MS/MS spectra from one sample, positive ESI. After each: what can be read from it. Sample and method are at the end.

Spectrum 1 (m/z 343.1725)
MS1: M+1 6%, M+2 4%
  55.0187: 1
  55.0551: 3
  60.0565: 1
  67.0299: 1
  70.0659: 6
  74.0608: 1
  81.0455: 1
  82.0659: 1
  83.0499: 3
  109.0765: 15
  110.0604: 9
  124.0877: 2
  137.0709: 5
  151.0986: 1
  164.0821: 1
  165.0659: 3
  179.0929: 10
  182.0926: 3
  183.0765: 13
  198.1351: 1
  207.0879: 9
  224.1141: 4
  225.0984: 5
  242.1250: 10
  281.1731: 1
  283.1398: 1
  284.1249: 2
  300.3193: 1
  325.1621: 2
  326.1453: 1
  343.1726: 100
Losses from the precursor: H2O to 325.1621. Tentative formulas, best first: C13H23N6O5+ 0.81. The first would be C13H22N6O5 as [M+H]+. If C13H23N6O5+: assigned ions: 326.1453 C13H20N5O5+, 325.1621 C13H21N6O4+, 284.1249 C12H18N3O5+, 281.1731 C12H21N6O2+, 242.1250 C9H16N5O3+, 225.0984 C9H13N4O3+, 224.1141 C9H14N5O2+, 207.0879 C9H11N4O2+, 198.1351 C8H16N5O+, 183.0765 C8H11N2O3+, 182.0926 C8H12N3O2+, 179.0929 C8H11N4O+, 165.0659 C8H9N2O2+, 164.0821 C8H10N3O+, 137.0709 C7H9N2O+, 124.0877 C6H10N3+, 110.0604 C6H8NO+, 109.0765 C6H9N2+, 83.0499 C5H7O+, 82.0659 C5H8N+, 81.0455 C4H5N2+, 70.0659 C4H8N+, 67.0299 C3H3N2+, 55.0551 C4H7+, 55.0187 C3H3O+. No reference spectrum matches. Elutes at 764 s.

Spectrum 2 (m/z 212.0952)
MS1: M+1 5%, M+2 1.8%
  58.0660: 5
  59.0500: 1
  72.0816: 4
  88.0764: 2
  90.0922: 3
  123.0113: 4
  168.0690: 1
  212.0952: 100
Composition C7H18NO4S+; not identified further. Elutes at 723 s.
Candidates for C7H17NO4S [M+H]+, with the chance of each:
- C[N+](C)(CCO)CCCS(=O)(=O)[O-], p=0.30
- something else, p=0.70
Annotated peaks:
- 58.0660: C3H8N+
- 59.0500: C3H7O+
- 72.0816: C4H10N+
- 88.0764: C4H10NO+
- 90.0922: C4H12NO+
- 123.0113: C3H7O3S+ (C4H11NO lost)
- 168.0690: C5H14NO3S+ (C2H4O lost)
- 212.0952: C7H18NO4S+ precursor

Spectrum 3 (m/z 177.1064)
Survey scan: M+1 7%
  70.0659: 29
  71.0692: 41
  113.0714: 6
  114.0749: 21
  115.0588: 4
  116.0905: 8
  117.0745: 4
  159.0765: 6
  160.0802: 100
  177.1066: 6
Composition C6H14N3O3+; not identified further. The selected precursor is its M+1 isotope peak. Elutes at 734 s.

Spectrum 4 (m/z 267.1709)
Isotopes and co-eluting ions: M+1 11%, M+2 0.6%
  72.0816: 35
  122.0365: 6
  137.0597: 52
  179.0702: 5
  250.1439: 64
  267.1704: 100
Likely COc1cc(CCC(=O)NCCCCN)ccc1O (C14H22N2O3, [M+H]+). Elutes at 766 s.
Candidates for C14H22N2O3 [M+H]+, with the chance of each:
- COc1cc(CCC(=O)NCCCCN)ccc1O, p=0.76
- something else, p=0.24
Annotated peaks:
- 72.0816: C4H10N+ (*CCCCN)
- 122.0365: C7H6O2+•
- 137.0597: C8H9O2+ (*Cc1ccc(O)c(OC)c1)
- 179.0702: C10H11O3+ (*C(=O)CCc1ccc(O)c(OC)c1)
- 250.1439: C14H20NO3+ (NH3 lost)
- 267.1704: C14H23N2O3+ precursor

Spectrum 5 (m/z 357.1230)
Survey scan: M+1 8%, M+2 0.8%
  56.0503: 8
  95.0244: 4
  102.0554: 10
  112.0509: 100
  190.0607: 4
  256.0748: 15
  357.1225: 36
Tentatively C[S+](CCC(N)C(=O)O)CC1=CC(O)C(n2ccc(N)nc2=O)O1 (C14H21N4O5S, [M]+). Elutes at 775 s.
Candidates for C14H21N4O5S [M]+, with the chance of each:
- C[S+](CCC(N)C(=O)O)CC1=CC(O)C(n2ccc(N)nc2=O)O1, p=0.69
- something else, p=0.31
Annotated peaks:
- 56.0503: C3H6N+
- 102.0554: C4H8NO2+
- 112.0509: C4H6N3O+
- 256.0748: C10H14N3O3S+
- 357.1225: C14H21N4O5S+ precursor

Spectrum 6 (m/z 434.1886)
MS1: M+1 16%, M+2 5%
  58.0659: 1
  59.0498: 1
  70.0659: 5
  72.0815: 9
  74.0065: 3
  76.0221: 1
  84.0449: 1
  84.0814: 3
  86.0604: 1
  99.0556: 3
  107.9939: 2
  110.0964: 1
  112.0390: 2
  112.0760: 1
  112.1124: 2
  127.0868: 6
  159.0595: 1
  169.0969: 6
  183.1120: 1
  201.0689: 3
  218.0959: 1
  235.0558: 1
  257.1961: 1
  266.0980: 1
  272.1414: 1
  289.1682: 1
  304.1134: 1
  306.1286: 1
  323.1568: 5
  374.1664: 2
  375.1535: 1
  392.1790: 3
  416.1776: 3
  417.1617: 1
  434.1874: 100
Ion formula probably C17H32N5O4S2+. Elutes at 740 s.
Annotated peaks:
- 58.0659: C3H8N+
- 59.0498: C3H7O+
- 70.0659: C4H8N+
- 72.0815: C4H10N+
- 74.0065: C2H4NS+
- 76.0221: C2H6NS+
- 84.0449: C4H6NO+
- 84.0814: C5H10N+
- 86.0604: C4H8NO+
- 99.0556: C4H7N2O+
- 107.9939: C2H6NS2+
- 110.0964: C7H12N+
- 112.0390: C5H6NO2+
- 112.0760: C6H10NO+
- 112.1124: C7H14N+
- 127.0868: C6H11N2O+
- 159.0595: C6H11N2OS+
- 169.0969: C8H13N2O2+
- 201.0689: C8H13N2O2S+
- 266.0980: C14H18O3S+•
- 306.1286: C15H20N3O2S+
- 323.1568: C12H27N4O2S2+
- 375.1535: C15H27N4O3S2+ (C2H5NO lost)
- 392.1790: C15H30N5O3S2+ (C2H2O lost)
- 416.1776: C17H30N5O3S2+ (H2O lost)
- 417.1617: C17H29N4O4S2+ (NH3 lost)
- 434.1874: C17H32N5O4S2+ precursor

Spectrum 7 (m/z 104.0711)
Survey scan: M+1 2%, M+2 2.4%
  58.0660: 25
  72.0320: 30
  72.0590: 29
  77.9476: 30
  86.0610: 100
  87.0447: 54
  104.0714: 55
[M+H]+ of C4H9NO2; a weak lead is 3-aminoisobutanoic acid, CC(CN)C(=O)O or something close to it. Elutes at 791 s.
Candidates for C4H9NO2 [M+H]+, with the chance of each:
- 3-aminoisobutanoic acid, CC(CN)C(=O)O, p=0.46
- something else, p=0.54
Annotated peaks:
- 58.0660: C3H8N+ (CH2O2 lost)
- 86.0610: C4H8NO+ (H2O lost)
- 87.0447: C4H7O2+ (NH3 lost)
- 104.0714: C4H10NO2+ precursor

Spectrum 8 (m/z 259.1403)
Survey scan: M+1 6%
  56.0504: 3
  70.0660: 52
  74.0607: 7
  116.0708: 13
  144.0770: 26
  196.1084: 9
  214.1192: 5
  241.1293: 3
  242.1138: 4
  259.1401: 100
Tentatively NC(CCCN=C1NC(=O)C(CCO)N1)C(=O)O (C10H18N4O4, [M+H]+). Class: Carboxylic acids and derivatives. Elutes at 734 s.
Candidates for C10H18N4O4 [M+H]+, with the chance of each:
- NC(CCCN=C1NC(=O)C(CCO)N1)C(=O)O, p=0.52
- CC1(CO)NC(=NCCCC(N)C(=O)O)NC1=O, p=0.11
- something else, p=0.37
Annotated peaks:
- 56.0504: C3H6N+
- 70.0660: C4H8N+
- 74.0607: C3H8NO+
- 116.0708: C5H10NO2+
- 144.0770: C5H10N3O2+
- 196.1084: C9H14N3O2+ (CH5NO2 lost)
- 214.1192: C9H16N3O3+ (CH3NO lost)
- 241.1293: C10H17N4O3+ (H2O lost)
- 242.1138: C10H16N3O4+ (NH3 lost)
- 259.1401: C10H19N4O4+ precursor

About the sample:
Source: Homo sapiens
Acquired on: Thermo Q Exactive HF hybrid Orbitrap
Material: feces
Time: infancy
Clinical group: not peanut allergic (tolerant)
Sample: allergic infant: Tolerant infant; chromatography: HILIC; SeQuant ZIC-pHILIC (150 x 2.1 mm,5um)
Project: Stool global metabolite levels in peanut allergy (Part 2)
